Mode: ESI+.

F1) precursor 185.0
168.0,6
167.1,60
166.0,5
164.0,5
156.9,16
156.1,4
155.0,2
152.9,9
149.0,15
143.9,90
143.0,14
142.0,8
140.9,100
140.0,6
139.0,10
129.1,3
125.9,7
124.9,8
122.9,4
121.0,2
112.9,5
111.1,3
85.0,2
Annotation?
Reads as inorganic or metal-containing ion. It comes off at 0.2 min.

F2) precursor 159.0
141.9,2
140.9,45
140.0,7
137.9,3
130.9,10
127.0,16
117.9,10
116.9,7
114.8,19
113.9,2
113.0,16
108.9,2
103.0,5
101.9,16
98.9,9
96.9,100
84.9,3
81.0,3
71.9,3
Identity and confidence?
Reads as inorganic or metal-containing ion. It comes off at 0.2 min.

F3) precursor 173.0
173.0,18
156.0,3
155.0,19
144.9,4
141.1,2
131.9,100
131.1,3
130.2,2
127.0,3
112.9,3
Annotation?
Reads as inorganic or metal-containing ion. It comes off at 0.3 min.

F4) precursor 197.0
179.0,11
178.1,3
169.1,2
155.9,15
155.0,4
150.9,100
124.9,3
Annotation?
Reads as inorganic or metal-containing ion. It comes off at 1.1 min.

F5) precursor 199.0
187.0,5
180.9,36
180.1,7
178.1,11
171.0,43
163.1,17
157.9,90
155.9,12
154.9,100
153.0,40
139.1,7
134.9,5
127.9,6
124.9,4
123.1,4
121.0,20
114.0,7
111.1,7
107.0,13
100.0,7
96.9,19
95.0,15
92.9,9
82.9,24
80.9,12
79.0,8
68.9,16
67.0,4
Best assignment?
Reads as inorganic or metal-containing ion. It comes off at 1.2 min.

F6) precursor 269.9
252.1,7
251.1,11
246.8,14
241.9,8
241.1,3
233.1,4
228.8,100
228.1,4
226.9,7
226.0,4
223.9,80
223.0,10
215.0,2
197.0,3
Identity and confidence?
Reads as inorganic or metal-containing ion. It comes off at 1.2 min.

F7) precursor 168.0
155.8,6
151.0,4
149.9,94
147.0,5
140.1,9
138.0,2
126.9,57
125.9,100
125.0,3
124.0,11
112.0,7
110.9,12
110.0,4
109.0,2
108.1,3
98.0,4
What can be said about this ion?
Reads as inorganic or metal-containing ion. It comes off at 1.3 min.

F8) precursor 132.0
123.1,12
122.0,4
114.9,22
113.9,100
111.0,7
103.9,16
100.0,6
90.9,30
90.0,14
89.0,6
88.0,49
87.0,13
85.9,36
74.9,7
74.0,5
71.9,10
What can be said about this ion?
Reads as inorganic or metal-containing ion. It comes off at 1.5 min.

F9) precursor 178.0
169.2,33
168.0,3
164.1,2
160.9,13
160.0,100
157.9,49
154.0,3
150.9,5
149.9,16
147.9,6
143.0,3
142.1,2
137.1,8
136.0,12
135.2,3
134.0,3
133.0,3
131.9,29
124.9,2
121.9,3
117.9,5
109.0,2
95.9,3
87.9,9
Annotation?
Reads as inorganic or metal-containing ion. It comes off at 1.5 min.

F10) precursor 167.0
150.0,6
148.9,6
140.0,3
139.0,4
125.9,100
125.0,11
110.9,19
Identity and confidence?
Reads as inorganic or metal-containing ion. It comes off at 1.5 min.

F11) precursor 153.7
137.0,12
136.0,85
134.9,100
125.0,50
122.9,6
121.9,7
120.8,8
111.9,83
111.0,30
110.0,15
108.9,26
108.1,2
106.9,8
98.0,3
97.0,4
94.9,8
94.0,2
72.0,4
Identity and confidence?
Reads as inorganic or metal-containing ion. It comes off at 8.8 min.

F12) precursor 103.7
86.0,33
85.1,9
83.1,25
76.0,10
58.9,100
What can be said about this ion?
Reads as inorganic or metal-containing ion. It comes off at 22.8 min.

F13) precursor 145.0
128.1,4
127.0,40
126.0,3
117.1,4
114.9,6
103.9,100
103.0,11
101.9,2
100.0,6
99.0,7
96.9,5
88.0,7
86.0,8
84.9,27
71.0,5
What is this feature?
Reads as inorganic or metal-containing ion. It comes off at 22.9 min.

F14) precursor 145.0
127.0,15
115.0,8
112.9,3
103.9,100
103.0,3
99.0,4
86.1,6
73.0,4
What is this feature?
Reads as inorganic or metal-containing ion. It comes off at 24.3 min.

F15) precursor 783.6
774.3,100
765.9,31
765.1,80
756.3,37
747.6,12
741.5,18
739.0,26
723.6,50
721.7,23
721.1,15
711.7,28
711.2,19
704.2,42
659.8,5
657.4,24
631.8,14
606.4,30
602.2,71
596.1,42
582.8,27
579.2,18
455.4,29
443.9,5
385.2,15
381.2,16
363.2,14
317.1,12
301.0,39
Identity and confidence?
Ion formula probably C44H81NO8P+. The selected precursor is its M+1 isotope peak. It comes off at 24.7 min.

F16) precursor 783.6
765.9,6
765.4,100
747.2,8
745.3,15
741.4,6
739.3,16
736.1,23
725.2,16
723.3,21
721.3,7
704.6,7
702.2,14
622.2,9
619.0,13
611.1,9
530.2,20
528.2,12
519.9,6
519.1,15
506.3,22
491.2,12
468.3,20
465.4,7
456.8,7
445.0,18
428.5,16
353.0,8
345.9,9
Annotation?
Ion formula probably C44H81NO8P+. The selected precursor is its M+1 isotope peak. It comes off at 25.1 min.

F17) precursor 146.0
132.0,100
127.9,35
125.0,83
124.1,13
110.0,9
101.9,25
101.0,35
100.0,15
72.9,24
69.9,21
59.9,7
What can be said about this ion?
Reads as inorganic or metal-containing ion. It comes off at 31.1 min.

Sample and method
Sample origin: Spheciospongia vesparium
Instrument: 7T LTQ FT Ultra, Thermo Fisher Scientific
Study design: Dissolved organic matter in reef seawater was profiled to test how sponge metabolism changes its composition. Seawater entering (inhalant) and exiting (exhalent) two Caribbean sponge species was compared with off reef seawater.
Sample metadata: treatment: inhalant reef water; material: seawater dissolved organic matter extract; setting: near-shore hard bottom reef; method: reverse phase LC, positive ESI, FT-ICR
Study: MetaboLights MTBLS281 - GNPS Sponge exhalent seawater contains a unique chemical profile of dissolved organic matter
